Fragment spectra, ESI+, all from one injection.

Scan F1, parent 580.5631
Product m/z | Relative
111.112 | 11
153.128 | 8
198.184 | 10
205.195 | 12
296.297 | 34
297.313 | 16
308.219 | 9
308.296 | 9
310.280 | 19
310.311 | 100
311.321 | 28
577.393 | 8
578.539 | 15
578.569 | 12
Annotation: A weak lead: Cer 37:1;O2, C37H73NO3, [M+H]+. This scan alone may not settle the call. It comes off at 9.3 min.
Annotated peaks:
- m/z 153.128 C10H17O+
- m/z 198.184 C12H24NO+
- m/z 205.195 C15H25+
- m/z 296.297 C19H38NO+
- m/z 297.313 C20H41O+
- m/z 308.296 C20H38NO+
- m/z 310.311 C20H40NO+

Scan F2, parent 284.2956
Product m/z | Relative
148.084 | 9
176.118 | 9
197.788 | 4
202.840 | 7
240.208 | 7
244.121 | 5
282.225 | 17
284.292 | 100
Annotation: Best ion formula, uncertain: C18H38NO+. It comes off at 9.3 min.

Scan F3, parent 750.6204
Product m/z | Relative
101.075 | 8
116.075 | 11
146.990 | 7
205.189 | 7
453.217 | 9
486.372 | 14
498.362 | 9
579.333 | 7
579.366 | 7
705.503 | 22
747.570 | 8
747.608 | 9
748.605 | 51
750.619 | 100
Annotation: Best ion formula, uncertain: C45H84NO7+. This scan alone may not settle the call. It comes off at 9.4 min.

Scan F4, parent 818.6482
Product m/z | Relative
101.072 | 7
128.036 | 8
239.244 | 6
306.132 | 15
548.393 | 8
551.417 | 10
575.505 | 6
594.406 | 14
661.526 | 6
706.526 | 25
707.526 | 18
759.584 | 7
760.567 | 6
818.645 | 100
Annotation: By mass alone: 101.072 C4H9N2O+. Formula: undetermined. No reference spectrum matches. It comes off at 9.4 min.

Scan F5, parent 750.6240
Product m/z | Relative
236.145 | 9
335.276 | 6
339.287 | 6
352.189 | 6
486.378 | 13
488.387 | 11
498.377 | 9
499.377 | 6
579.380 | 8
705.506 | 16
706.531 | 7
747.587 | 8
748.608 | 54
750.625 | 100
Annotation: Best ion formula, uncertain: C45H84NO7+. It comes off at 9.4 min.

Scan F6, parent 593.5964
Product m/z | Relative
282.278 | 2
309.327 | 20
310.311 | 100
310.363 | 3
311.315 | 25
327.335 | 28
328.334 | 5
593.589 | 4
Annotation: Likely CCCCCCCCCCCCCCCCCC(=O)NCCNC(=O)CCCCCCCCCCCCCCCCC or a close isomer (C38H76N2O2, [M+H]+). Class: Fatty Acyls. It comes off at 9.5 min.
Annotated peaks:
- m/z 309.327 C20H41N2+
- m/z 310.311 C20H40NO+
- m/z 327.335 C20H43N2O+
Chance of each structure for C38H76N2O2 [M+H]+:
- CCCCCCCCCCCCCCCCCC(=O)NCCNC(=O)CCCCCCCCCCCCCCCCC (0.75)
- something else (0.25)

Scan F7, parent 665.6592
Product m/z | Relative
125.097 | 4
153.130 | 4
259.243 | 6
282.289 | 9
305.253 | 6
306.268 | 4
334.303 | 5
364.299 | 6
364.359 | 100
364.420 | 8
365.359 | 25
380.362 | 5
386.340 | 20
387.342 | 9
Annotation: Formula candidates: C42H85N2O3+ (score 0.16, explains 42%). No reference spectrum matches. It comes off at 9.6 min.

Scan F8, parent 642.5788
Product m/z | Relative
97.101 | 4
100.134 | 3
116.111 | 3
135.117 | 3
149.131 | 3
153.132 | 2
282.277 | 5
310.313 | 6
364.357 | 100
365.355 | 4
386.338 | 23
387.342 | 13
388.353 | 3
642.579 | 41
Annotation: Formula candidates: C37H76N3O5+ (score 0.25, explains 72%). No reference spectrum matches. It comes off at 9.6 min.

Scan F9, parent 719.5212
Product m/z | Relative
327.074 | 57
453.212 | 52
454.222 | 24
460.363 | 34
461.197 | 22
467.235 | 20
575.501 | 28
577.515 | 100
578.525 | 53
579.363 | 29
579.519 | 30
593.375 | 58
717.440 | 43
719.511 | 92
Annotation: Best ion formula, uncertain: C39H76O9P+. This scan alone may not settle the call. It comes off at 9.7 min.

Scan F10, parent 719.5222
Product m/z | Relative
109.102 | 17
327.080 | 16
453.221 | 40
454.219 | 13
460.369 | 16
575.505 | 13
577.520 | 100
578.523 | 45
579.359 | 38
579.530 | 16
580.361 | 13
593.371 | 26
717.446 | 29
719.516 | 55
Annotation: [M+H]+ of C39H75O9P; a weak lead is CCCCCCC=CCCCCCCCCCC(=O)OC(COC(=O)CCCCCCCCCCCCCCC)COP(=O)(O)OCCO or something close to it. Class: Glycerophospholipids. It comes off at 9.7 min.
Annotated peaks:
- m/z 109.102 C8H13+
- m/z 453.221 C20H38O9P+
- m/z 575.505 C37H67O4+
- m/z 577.520 C37H69O4+
- m/z 719.516 C39H76O9P+ precursor
Chance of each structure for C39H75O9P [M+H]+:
- CCCCCCC=CCCCCCCCCCC(=O)OC(COC(=O)CCCCCCCCCCCCCCC)COP(=O)(O)OCCO (0.70)
- something else (0.30)

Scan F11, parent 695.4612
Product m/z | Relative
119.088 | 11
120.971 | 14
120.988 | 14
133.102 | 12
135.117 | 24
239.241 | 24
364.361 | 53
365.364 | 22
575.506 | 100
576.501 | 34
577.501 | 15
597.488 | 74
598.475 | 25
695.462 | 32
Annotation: Best ion formula, uncertain: C37H69NaO8P+. It comes off at 9.7 min.

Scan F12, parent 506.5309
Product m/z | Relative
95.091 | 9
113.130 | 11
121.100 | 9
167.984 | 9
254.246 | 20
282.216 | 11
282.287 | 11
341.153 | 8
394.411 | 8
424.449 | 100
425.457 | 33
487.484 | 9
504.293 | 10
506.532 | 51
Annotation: Formula candidates: C34H68NO+ (score 0.43, explains 37%). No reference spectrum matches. It comes off at 9.7 min.

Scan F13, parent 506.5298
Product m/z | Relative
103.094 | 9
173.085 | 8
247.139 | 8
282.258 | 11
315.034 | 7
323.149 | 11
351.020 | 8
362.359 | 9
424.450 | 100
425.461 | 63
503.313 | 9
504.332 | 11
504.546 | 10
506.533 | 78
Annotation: Formula candidates: C34H68NO+ (score 0.18, explains 32%). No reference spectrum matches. It comes off at 9.7 min.

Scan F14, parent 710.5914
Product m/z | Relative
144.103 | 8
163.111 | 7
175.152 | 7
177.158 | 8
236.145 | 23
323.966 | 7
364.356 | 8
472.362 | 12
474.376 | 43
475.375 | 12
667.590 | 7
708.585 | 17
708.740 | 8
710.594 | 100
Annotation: Best ion formula, uncertain: C42H80NO7+. It comes off at 9.8 min.
Annotated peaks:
- m/z 144.103 C7H14NO2+
- m/z 163.111 C11H15O+
- m/z 236.145 C17H18N+
- m/z 364.356 C24H46NO+
- m/z 472.362 C26H50NO6+
- m/z 474.376 C26H52NO6+
- m/z 667.590 C41H79O6+ (HNCO lost)
- m/z 710.594 C42H80NO7+ precursor

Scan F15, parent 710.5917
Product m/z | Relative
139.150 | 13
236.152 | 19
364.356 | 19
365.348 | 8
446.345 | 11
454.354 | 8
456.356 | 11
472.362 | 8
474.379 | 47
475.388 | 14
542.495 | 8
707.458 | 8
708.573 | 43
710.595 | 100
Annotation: Best ion formula, uncertain: C42H80NO7+. It comes off at 9.8 min.

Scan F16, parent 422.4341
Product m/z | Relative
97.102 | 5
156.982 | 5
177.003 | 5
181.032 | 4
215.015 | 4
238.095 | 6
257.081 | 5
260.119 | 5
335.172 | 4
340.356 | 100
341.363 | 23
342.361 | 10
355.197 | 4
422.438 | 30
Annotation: Likely formula C28H55NO ([M+H]+, ion C28H56NO+). It comes off at 9.9 min.
Annotated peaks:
- m/z 97.102 C7H13+
- m/z 340.356 C22H46NO+ (C6H10 lost)
- m/z 422.438 C28H56NO+ precursor
Chance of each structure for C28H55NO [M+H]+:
- N-cyclohexyldocosanamide, CCCCCCCCCCCCCCCCCCCCCC(=O)NC1CCCCC1 (0.31)
- something else (0.69)

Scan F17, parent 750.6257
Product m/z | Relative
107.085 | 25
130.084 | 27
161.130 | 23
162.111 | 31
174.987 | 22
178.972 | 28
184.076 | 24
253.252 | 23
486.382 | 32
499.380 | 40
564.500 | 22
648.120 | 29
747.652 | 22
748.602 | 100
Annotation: Best ion formula, uncertain: C45H84NO7+. It comes off at 10.0 min.

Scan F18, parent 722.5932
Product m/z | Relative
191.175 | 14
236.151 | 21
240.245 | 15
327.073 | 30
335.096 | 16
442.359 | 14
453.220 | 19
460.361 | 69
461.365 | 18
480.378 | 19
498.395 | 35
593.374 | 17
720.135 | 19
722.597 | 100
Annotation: Best ion formula, uncertain: C43H80NO7+. It comes off at 10.1 min.

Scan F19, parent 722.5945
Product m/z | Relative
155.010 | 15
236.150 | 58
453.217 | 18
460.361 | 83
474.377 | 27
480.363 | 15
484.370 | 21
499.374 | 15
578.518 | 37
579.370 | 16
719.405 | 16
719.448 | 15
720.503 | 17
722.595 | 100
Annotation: Best ion formula, uncertain: C43H80NO7+. It comes off at 10.1 min.

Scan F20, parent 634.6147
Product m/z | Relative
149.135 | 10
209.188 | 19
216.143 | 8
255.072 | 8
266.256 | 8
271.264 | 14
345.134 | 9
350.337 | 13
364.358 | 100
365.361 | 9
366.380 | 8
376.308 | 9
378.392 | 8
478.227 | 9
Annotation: Formula candidates: C41H80NO3+ (score 0.33, explains 33%). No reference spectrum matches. It comes off at 10.1 min.

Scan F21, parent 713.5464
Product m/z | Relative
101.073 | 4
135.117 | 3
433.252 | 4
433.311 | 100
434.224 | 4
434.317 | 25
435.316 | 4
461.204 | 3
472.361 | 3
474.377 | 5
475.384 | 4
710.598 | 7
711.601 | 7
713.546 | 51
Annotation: Best ion formula, uncertain: C46H74NaO4+. Class: Steroids and steroid derivatives. It comes off at 10.2 min.
Chance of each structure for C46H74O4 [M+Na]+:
- CCCCCC=CCC=CCCCCCCCC(=O)OC1CCC2(C)C3CCC4(C)C(C(C)C=CC(C)C(C)C)CCC4C34C=CC2(C1)OO4 (0.30)
- Erinarol B, CCCCCC=CCC=CCCCCCCCC(=O)OC1C2=C3CCC(C(C)C=CC(C)C(C)C)C3(C)CCC2C2(C)CCC(O)CC23OC13 (0.06)
- CCCCCC=CCC=CCCCCCCCC(=O)OC1CCC2(C)C3CCC4(C)C(CCC4C(C)C=CC(C)C(C)C)C3=CC(=O)C2(O)C1 (in silico) (0.03)
- something else (0.61)

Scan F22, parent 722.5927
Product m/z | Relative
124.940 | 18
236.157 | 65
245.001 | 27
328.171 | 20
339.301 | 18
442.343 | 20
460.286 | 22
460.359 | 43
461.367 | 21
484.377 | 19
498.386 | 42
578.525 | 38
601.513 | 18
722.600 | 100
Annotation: Formula: undetermined. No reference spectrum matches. It comes off at 10.2 min.

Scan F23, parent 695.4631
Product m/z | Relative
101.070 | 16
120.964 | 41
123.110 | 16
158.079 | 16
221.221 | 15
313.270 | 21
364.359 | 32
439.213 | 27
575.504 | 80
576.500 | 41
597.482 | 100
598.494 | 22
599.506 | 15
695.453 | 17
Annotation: Probably PA 34:2, C37H69O8P, as [M+Na]+. It comes off at 10.3 min.

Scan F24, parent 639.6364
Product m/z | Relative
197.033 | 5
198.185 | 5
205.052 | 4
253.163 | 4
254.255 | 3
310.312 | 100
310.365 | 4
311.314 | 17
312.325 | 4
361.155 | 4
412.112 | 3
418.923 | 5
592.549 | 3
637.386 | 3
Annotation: Formula candidates: C40H83N2O3+ (score 0.31, explains 42%). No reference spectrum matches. It comes off at 10.3 min.

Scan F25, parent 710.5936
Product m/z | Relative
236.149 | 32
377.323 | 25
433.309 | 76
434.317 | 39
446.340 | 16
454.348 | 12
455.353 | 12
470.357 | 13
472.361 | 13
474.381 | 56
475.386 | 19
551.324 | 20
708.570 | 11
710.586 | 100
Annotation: Best ion formula, uncertain: C42H80NO7+. It comes off at 10.3 min.

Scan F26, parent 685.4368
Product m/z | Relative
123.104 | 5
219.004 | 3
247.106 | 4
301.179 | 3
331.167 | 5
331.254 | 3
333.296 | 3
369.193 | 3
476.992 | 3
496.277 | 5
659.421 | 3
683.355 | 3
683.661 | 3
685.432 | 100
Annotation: Best ion formula, uncertain: C42H63NaO4P+. This ion alone may not settle the call. It comes off at 10.3 min.

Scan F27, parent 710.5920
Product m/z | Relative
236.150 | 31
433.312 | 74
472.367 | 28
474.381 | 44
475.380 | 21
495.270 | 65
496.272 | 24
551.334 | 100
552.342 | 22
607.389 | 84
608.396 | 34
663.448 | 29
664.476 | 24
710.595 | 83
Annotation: Best ion formula, uncertain: C42H80NO7+. Some main peaks are unassigned, so the spectrum may be mixed. It comes off at 10.3 min.

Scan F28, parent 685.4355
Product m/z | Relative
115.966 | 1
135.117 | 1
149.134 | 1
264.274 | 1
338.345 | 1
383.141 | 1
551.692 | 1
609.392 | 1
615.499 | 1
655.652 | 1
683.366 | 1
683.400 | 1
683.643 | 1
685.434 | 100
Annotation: Composition C42H63NaO4P+; not identified further. This ion alone may not settle the call. It comes off at 10.3 min.

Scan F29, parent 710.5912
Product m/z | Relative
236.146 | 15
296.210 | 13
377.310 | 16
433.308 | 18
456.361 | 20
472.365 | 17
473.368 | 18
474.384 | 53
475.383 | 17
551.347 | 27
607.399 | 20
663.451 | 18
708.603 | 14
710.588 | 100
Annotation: Best ion formula, uncertain: C42H80NO7+. Some main peaks are unassigned, so the spectrum may be mixed. It comes off at 10.4 min.

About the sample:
Instrument: maXis
Sample metadata: run type: blank; method: reverse phase C18, ESI positive, maXis Q-TOF
Dataset: IIN - Fungus-growing T. septentrionalis Gardens Extracts LC-MS/MS
